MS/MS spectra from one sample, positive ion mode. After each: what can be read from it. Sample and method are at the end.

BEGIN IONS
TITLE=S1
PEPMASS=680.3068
518.255 999
148.005 625
519.257 321
500.245 298
520.244 162
680.311 150 precursor
555.295 128
501.248 108
478.265 104
462.266 98
538.254 89 C27H40NO8S+
502.230 85
353.250 74
556.297 71
521.248 59
480.273 59
503.236 50
479.269 46
393.247 44
375.235 42
534.223 39
126.021 38
335.238 36
392.253 29
460.254 28
185.045 28
149.006 27
539.256 26
127.039 26
354.254 25
464.280 24
374.245 24
187.065 24
461.253 22
337.258 21
336.241 21
END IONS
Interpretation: Ion formula probably C32H51NNaO11S+. Estimated probability 0.69. Eluted at 4.2 min.

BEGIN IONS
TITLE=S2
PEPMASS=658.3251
478.263 999 C26H40NO5S+
353.249 591
335.238 430
479.266 327
460.252 310
126.022 152 C2H8NO3S+
354.253 145
496.272 126
336.242 112
461.258 101
480.266 98
371.260 74
317.228 73
208.065 65 C7H14NO4S+
502.231 56
342.175 51
520.241 48
229.161 43
538.253 40 C27H40NO8S+
157.101 34
211.148 32
177.129 32
497.278 31
159.116 30
175.114 30
171.117 29
462.258 28
372.262 26
217.159 24
253.162 23
302.142 23
355.255 23
318.232 22
503.232 22
227.144 22
257.191 21
END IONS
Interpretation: Ion C32H52NO11S+, likely [M+H]+ of C32H51NO11S; structure open. Estimated probability 0.88. Eluted at 4.2 min.
Ranked candidates for C32H51NO11S [M+H]+: CC(CCC(=O)NCCS(=O)(=O)O)C1CCC2C3C(OC4OC(CO)C(O)C(O)C4O)CC4=CC(=O)CCC4(C)C3CCC12C (in silico), p=15%; none of these, p=85%

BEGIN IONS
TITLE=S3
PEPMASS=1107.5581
478.264 999
496.274 678
439.359 241 C30H47O2+
680.309 240
479.267 232
497.276 191
696.274 184
421.349 172 C30H45O+
460.255 150
440.361 125
518.252 122
480.264 116
681.313 107
457.371 105 C30H49O3+
163.060 89 C6H11O5+
353.250 89 C24H33O2+
498.281 78
317.223 73
422.348 62
450.294 61
571.399 57
335.248 53 C17H35O6+
461.256 51
697.278 46
597.394 43
403.339 43 C30H43+
141.018 37
455.351 37
159.028 36
423.360 36
371.252 35
107.086 34
189.163 34
616.382 34
273.221 32
336.242 31
END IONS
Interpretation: Likely Soyasaponin A2, CC1(C)CC2C3=CCC4C5(C)CCC(OC6OC(C(=O)O)C(O)C(O)C6OC6OC(CO)C(O)C(O)C6O)C(C)(CO)C5CCC4(C)C3(C)CCC2(C)C(OC2OCC(O)C(OC3OC(CO)C(O)C(O)C3O)C2O)C1O or a close isomer (C53H86O24, [M+H]+). Estimated probability 0.83. Eluted at 4.2 min.
Ranked candidates for C53H86O24 [M+H]+: Soyasaponin A2, CC1(C)CC2C3=CCC4C5(C)CCC(OC6OC(C(=O)O)C(O)C(O)C6OC6OC(CO)C(O)C(O)C6O)C(C)(CO)C5CCC4(C)C3(C)CCC2(C)C(OC2OCC(O)C(OC3OC(CO)C(O)C(O)C3O)C2O)C1O, p=11%; CC1(C)CC2C3=CCC4C5(C)CCC(OC6OC(C(=O)O)C(O)C(O)C6OC6OC(CO)C(O)C(O)C6OC6OC(CO)C(O)C(O)C6O)C(C)(CO)C5CCC4(C)C3(C)CCC2(C)C(OC2OCC(O)C(O)C2O)C1O, p=3%; none of these, p=86%

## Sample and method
Organism: Acinonyx jubatus
Acquired on: maXis
Extract: 50% methanol
Material: feces
Treatment: beef-only diet
Method: C18 UHPLC, maXis Q-TOF, positive mode
Project: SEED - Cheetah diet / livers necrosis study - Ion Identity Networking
